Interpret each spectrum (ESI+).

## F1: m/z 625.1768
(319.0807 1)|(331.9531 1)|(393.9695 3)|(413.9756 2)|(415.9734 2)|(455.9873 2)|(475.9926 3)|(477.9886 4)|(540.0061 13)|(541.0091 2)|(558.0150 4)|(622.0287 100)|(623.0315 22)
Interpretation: Composition C28H33O16+; not identified further. Much of the strong signal is not assigned to this ion. Observed at 210 s.

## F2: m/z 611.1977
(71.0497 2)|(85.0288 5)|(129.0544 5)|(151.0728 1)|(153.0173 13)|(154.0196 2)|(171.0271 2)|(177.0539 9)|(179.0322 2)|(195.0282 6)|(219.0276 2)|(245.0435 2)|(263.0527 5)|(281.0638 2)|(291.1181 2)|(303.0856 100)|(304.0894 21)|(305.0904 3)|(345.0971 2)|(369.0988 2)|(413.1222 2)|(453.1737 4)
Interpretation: [M+H]+ of C28H34O15; a weak lead is Hesperidin, COc1ccc(C2CC(=O)c3c(O)cc(OC4OC(COC5OC(C)C(O)C(O)C5O)C(O)C(O)C4O)cc3O2)cc1O or something close to it. Class: Flavonoids. Observed at 219 s.
Structure candidates for C28H34O15 [M+H]+, most likely first: Hesperidin, COc1ccc(C2CC(=O)c3c(O)cc(OC4OC(COC5OC(C)C(O)C(O)C5O)C(O)C(O)C4O)cc3O2)cc1O: 0.52; Neohesperidin, COc1ccc(C2CC(=O)c3c(O)cc(OC4OC(CO)C(O)C(O)C4OC4OC(C)C(O)C(O)C4O)cc3O2)cc1O: 0.15; none of these: 0.33
Peak formulas, by exact mass: 85.0288 C4H5O2+; 129.0544 C6H9O3+; 153.0173 C7H5O4+; 177.0539 C10H9O3+; 195.0282 C9H7O5+; 263.0527 C13H11O6+; 303.0856 C16H15O6+

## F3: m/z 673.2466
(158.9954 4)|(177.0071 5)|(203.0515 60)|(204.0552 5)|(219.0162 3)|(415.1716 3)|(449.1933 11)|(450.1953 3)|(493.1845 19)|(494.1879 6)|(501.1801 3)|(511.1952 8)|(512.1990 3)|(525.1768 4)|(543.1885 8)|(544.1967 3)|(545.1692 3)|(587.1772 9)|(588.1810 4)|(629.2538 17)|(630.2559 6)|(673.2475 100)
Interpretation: [M+Na]+ of C32H42O14; a weak lead is CC1(C)OC2CC(=O)OCC23C1CC(=O)C1(C)C3CCC(C)(C(OC2OC(CO)C(O)C(O)C2O)c2ccoc2)C12OC2C(=O)O or something close to it. Observed at 225 s.
Structure candidates for C32H42O14 [M+Na]+, most likely first: CC1(C)OC2CC(=O)OCC23C1CC(=O)C1(C)C3CCC(C)(C(OC2OC(CO)C(O)C(O)C2O)c2ccoc2)C12OC2C(=O)O: 0.54; Ichangin 4-glucoside, CC(C)(O)C1CC(=O)C2(C)C(CCC3(C)C(c4ccoc4)OC(=O)C4OC432)C12COC(=O)CC2OC1OC(CO)C(O)C(O)C1O: 0.05; none of these: 0.41
Peak formulas, by exact mass: 203.0515 C6H12NaO6+; 543.1885 C28H31O11+ (C4H11NaO3 lost); 629.2538 C31H42NaO12+ (CO2 lost); 673.2475 C32H42NaO14+ (precursor)

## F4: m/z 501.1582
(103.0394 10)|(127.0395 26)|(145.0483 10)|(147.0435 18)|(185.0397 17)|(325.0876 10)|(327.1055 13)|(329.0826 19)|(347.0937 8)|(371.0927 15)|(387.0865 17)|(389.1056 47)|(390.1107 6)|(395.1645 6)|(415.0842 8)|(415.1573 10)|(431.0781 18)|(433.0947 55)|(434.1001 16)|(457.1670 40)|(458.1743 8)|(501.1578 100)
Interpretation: Ion C20H30NaO13+, likely [M+Na]+ of C20H30O13; structure open. Observed at 226 s.
Peak formulas, by exact mass: 103.0394 C4H7O3+; 127.0395 C6H7O3+; 145.0483 C6H9O4+; 147.0435 C9H7O2+; 387.0865 C14H20NaO11+ (C6H10O2 lost); 395.1645 C18H28NaO8+ (C2H2O5 lost); 431.0781 C15H20NaO13+ (C5H10 lost); 433.0947 C15H22NaO13+ (C5H8 lost); 457.1670 C19H30NaO11+ (CO2 lost); 501.1578 C20H30NaO13+ (precursor)

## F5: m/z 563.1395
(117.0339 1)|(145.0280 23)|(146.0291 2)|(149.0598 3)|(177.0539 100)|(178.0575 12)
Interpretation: Ion formula probably C26H27O14+. Observed at 228 s.
Structure candidates for C26H26O14 [M+H]+, most likely first: COc1cc(C=CC(=O)OC(C(=O)O)C(O)C(OC(=O)C=Cc2ccc(O)c(OC)c2)C(O)C(=O)O)ccc1O: 0.26; COc1cc(C=CC(=O)OC(C(=O)O)C(O)C(O)C(OC(=O)C=Cc2ccc(O)c(OC)c2)C(=O)O)ccc1O (in silico): 0.09; none of these: 0.65
Peak formulas, by exact mass: 145.0280 C9H5O2+; 177.0539 C10H9O3+

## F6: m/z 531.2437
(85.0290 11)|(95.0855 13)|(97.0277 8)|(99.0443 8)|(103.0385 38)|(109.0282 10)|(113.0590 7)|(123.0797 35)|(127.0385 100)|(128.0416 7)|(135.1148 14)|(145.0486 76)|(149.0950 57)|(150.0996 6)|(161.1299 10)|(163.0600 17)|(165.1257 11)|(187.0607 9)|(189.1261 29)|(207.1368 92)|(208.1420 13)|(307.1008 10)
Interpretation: Ion C25H39O12+, likely [M+H]+ of C25H38O12; structure open. Observed at 230 s.
Peak formulas, by exact mass: 85.0290 C4H5O2+; 95.0855 C7H11+; 97.0277 C5H5O2+; 99.0443 C5H7O2+; 103.0385 C4H7O3+; 109.0282 C6H5O2+; 113.0590 C6H9O2+; 123.0797 C8H11O+; 127.0385 C6H7O3+; 135.1148 C10H15+; 145.0486 C6H9O4+; 149.0950 C10H13O+; 163.0600 C6H11O5+; 165.1257 C11H17O+; 187.0607 C8H11O5+; 189.1261 C13H17O+; 207.1368 C13H19O2+; 307.1008 C12H19O9+

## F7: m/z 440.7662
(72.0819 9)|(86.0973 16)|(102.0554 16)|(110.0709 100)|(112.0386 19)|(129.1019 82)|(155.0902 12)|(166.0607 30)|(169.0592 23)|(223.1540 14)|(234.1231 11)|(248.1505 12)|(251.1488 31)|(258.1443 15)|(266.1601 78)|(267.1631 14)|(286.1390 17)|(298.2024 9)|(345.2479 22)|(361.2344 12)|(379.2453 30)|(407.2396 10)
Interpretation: Small ions: 102.0554 C4H8NO2+, 86.0973 C5H12N+, 72.0819 C4H10N+. Possible markers: 86.0973 (leucine or isoleucine immonium). Observed at 231 s.

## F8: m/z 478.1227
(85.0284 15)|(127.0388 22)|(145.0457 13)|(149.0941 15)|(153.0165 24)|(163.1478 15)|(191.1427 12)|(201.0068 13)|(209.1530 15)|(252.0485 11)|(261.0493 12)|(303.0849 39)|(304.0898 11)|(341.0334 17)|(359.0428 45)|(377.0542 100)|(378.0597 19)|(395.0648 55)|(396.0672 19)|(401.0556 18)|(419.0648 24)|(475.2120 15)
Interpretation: Small ions: 163.1478 C12H19+, 85.0284 C4H5O2+. Observed at 233 s.

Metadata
Source given for the study: food metagenome
MS platform: maXis
Preparation in this study: Standard ethanol extraction of food; C18 reversed-phase UHPLC, Bruker maXis Impact QTOF, positive polarity LC-MS/MS.
Method: C18 UHPLC, positive mode, maXis Impact
Extract: ethanol
Material: Orange_raw
Dataset: GFOP - Food - plate26 fruit/veg mixed
MassIVE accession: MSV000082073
